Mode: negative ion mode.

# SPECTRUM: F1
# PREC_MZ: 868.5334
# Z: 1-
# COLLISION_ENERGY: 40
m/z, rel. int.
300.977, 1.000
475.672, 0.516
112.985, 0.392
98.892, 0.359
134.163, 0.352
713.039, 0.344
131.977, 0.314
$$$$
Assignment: Tentative composition C46H79NO12P-. This scan alone may not settle the call. Some main peaks are unassigned, so the spectrum may be mixed. RT = 515 s

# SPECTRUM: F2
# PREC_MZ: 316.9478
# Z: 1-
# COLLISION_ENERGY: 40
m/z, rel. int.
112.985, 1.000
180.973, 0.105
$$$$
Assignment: Likely salt cluster ion: C5HO6F6Na2-. Confidence 0.95. RT = 515 s

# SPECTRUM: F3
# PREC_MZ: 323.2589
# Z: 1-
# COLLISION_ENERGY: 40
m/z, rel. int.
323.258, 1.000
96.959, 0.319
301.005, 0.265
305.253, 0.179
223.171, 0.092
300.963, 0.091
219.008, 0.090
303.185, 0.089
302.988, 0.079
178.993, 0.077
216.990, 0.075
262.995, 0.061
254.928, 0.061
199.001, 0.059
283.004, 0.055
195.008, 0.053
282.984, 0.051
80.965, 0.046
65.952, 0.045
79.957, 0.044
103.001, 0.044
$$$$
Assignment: Tentative composition C20H35O3-. This scan alone may not settle the call. The spectrum may be mixed. RT = 515 s

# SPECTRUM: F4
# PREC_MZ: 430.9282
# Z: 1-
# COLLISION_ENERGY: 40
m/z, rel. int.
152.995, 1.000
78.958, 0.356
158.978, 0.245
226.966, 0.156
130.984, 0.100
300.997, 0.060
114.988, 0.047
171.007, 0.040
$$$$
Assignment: Reads as inorganic or metal-containing ion. Confidence 0.80. The spectrum may be mixed. RT = 515 s

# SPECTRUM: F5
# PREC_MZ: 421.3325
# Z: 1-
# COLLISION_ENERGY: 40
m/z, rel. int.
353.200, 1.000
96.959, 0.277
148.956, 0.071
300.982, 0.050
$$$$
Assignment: Composition C26H45O4-; not identified further. This ion alone may not settle the call. Some main peaks are unassigned, so the spectrum may be mixed. The spectrum may be mixed. RT = 516 s

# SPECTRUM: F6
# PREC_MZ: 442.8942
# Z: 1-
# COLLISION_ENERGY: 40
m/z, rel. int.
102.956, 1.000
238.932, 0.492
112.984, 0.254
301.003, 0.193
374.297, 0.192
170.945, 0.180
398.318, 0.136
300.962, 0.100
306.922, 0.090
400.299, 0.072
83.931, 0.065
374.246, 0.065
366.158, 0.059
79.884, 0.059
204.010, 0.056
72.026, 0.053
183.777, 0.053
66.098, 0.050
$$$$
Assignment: Reads as inorganic or metal-containing ion. Confidence 0.80. The spectrum may be mixed. RT = 514 s

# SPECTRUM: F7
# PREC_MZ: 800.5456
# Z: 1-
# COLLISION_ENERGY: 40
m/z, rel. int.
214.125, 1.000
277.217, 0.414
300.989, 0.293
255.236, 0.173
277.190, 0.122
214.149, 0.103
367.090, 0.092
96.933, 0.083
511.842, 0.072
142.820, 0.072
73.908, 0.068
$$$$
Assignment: Composition C43H79NO10P-; not identified further. This scan alone may not settle the call. RT = 516 s

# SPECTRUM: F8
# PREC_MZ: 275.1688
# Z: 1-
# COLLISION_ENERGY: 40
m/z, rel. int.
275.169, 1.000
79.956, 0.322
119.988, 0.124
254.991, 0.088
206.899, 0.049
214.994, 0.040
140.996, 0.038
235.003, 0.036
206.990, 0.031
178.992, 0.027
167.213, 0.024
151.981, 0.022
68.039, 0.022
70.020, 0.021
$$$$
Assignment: Tentative formulas, best first: C14H27O3S- (31% of fragment height). RT = 515 s

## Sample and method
Sample origin: Triticum aestivum
MS platform: Thermo Q Exactive HF-X Orbitrap
Method: negative polarity, C18
Strain: Zhengmai 7698
Material: grain
Extract: 80% methanol
Sample: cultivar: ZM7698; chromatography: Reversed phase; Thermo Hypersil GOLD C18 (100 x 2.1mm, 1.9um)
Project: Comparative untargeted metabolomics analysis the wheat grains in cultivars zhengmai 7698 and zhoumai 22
